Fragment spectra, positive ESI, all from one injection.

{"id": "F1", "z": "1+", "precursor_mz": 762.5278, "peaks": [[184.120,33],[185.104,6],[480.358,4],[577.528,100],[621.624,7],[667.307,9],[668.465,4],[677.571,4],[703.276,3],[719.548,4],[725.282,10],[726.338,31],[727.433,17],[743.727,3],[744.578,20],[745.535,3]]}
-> Tentative composition C40H77NO10P+. Elutes at 33.0 min.

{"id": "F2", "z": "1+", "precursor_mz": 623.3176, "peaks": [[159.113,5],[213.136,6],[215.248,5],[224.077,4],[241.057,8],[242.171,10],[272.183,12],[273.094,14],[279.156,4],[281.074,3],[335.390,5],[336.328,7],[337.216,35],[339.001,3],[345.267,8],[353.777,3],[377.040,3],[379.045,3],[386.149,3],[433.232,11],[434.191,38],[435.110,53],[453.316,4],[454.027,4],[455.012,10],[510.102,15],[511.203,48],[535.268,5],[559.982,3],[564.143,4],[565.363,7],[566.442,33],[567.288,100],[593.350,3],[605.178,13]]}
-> Tentative composition C33H51O7P2+. The selected precursor is its M+2 isotope peak. Elutes at 35.3 min.

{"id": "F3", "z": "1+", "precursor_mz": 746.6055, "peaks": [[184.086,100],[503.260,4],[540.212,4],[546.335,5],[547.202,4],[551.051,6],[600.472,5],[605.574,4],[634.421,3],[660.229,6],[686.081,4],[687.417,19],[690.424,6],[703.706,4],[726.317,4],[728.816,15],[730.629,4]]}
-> Tentative composition C42H85NO7P+. Elutes at 33.8 min.

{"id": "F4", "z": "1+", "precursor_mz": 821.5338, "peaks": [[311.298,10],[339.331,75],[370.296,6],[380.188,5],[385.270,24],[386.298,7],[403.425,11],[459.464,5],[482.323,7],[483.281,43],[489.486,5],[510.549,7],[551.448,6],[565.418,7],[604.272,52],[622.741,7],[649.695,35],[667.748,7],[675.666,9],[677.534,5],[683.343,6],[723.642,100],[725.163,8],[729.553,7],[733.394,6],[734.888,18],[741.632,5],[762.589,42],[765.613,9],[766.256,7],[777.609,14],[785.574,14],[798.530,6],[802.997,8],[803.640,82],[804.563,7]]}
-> Tentative composition C46H78O10P+. Much of the strong signal is not assigned to this ion. Elutes at 36.8 min.

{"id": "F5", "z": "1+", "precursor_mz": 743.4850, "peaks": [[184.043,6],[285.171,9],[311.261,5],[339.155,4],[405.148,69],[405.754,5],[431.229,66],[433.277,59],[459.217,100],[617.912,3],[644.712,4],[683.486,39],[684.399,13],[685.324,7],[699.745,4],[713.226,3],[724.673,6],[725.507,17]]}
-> Composition C38H73NaO10P+; not identified further. This ion alone may not settle the call. Elutes at 36.0 min.

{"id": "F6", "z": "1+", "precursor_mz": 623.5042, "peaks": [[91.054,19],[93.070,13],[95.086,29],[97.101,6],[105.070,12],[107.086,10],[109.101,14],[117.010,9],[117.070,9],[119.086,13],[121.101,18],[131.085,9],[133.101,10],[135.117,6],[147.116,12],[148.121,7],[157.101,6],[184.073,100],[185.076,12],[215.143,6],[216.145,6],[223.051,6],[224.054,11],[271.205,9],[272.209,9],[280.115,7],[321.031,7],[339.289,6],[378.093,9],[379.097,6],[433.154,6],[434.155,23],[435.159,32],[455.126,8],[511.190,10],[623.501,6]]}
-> Small ions: 157.101 C12H13+, 147.116 C11H15+, 135.117 C10H15+, 133.101 C10H13+, 131.085 C10H11+, 121.101 C9H13+, 119.086 C9H11+, 117.070 C9H9+, 109.101 C8H13+, 107.086 C8H11+, 105.070 C8H9+, 97.101 C7H13+, 95.086 C7H11+, 93.070 C7H9+, 91.054 C7H7+. No formula scored well. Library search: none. Elutes at 36.4 min.

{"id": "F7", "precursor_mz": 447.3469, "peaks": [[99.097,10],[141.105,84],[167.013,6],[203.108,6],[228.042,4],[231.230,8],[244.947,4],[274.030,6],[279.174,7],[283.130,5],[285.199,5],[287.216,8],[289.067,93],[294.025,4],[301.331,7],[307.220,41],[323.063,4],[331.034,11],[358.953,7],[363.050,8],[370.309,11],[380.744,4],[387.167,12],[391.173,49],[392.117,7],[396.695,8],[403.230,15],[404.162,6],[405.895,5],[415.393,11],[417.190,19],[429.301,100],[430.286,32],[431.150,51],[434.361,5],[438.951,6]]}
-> Tentative composition C28H47O4+. Much of the strong signal is not assigned to this ion. Elutes at 32.7 min.

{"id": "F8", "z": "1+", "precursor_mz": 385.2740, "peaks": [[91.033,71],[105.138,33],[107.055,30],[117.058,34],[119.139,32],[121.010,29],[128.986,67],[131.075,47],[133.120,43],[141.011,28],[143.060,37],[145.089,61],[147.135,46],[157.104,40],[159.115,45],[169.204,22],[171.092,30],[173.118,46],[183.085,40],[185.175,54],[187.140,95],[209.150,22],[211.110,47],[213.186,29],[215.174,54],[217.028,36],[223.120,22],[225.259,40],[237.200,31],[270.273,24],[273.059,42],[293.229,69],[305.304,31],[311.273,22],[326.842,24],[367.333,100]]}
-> Composition C25H37O3+; not identified further. A better scan would help confirm this. Much of the strong signal is not assigned to this ion. Elutes at 36.8 min.

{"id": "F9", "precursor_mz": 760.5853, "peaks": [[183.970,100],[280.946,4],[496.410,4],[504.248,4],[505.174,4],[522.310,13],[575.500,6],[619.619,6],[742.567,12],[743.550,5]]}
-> Composition C42H83NO8P+; not identified further. A better scan would help confirm this. Much of the strong signal is not assigned to this ion. Elutes at 35.2 min.

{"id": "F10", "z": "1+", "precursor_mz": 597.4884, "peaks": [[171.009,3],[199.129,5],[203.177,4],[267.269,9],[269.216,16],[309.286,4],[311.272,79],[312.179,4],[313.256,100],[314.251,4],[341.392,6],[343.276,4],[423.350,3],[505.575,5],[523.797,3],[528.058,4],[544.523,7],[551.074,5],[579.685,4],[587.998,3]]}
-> Tentative composition C39H65O4+. Elutes at 35.7 min.

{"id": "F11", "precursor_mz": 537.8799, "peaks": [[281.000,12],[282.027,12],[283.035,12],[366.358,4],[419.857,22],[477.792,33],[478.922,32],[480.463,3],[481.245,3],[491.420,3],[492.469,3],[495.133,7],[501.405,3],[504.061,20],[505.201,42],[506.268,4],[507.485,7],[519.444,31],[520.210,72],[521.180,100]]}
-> Likely inorganic or metal-containing ion. A better scan would help confirm this. Elutes at 36.0 min.

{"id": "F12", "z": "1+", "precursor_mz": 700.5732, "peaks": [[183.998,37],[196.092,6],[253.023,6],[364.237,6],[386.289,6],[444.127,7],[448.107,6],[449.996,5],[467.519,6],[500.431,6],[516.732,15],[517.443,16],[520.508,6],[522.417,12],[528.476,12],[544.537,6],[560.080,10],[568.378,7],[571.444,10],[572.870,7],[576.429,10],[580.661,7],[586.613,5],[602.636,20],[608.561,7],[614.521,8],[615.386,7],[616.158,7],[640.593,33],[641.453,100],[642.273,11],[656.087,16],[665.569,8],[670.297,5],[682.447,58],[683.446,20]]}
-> Tentative composition C40H78NO8+. A better scan would help confirm this. Much of the strong signal is not assigned to this ion. Elutes at 36.8 min.

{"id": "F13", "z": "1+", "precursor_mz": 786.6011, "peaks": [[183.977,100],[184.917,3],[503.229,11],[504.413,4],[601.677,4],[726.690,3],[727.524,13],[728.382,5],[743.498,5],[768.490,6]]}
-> Tentative composition C44H85NO8P+. Class: Glycerophospholipids. Elutes at 33.0 min.

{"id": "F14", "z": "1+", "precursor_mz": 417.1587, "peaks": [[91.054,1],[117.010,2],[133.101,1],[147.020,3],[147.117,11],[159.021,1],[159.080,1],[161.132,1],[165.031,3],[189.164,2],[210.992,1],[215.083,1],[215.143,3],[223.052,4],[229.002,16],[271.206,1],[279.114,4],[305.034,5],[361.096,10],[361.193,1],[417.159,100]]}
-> [M+H]+ of C19H30O6P2; a weak lead is CC(C)(C)c1ccc(OP2OCC3(COP(O)OC3)CO2)c(C(C)(C)C)c1 or something close to it. Elutes at 33.8 min.
Candidates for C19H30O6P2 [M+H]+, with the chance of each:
- 35% CC(C)(C)c1ccc(OP2OCC3(COP(O)OC3)CO2)c(C(C)(C)C)c1
- 65% none of these
Annotated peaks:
- 91.054 C7H7+
- 133.101 C10H13+
- 147.020 C5H8O3P+
- 147.117 C11H15+
- 159.021 C6H8O3P+
- 159.080 C11H11O+
- 161.132 C12H17+
- 189.164 C14H21+
- 210.992 C5H9O5P2+
- 215.083 C10H16O3P+
- 215.143 C15H19O+
- 223.052 C11H12O3P+
- 229.002 C5H11O6P2+
- 279.114 C15H20O3P+
- 305.034 C11H15O6P2+
- 361.096 C15H23O6P2+ loss of C4H8
- 417.159 C19H31O6P2+ precursor

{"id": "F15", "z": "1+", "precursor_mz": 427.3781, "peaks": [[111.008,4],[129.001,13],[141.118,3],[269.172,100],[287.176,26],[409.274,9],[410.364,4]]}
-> Composition C26H51O4+; not identified further. A better scan would help confirm this. Much of the strong signal is not assigned to this ion. Elutes at 36.2 min.

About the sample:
Source: Homo sapiens
Mass spectrometer: LTQ Orbitrap Velos
Preparation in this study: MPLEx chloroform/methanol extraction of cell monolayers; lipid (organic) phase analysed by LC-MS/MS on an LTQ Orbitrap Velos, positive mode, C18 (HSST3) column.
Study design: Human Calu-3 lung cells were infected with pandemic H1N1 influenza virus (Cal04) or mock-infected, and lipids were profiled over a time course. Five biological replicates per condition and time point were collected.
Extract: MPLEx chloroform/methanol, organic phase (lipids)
Strain: Calu-3
Method: lipidomics LC-MS/MS, positive mode, C18 column, LTQ Orbitrap Velos
Material: cultured lung cells, lipid extract
Treatment: pandemic H1N1 influenza virus (Cal04)
Time: 12 h
Study: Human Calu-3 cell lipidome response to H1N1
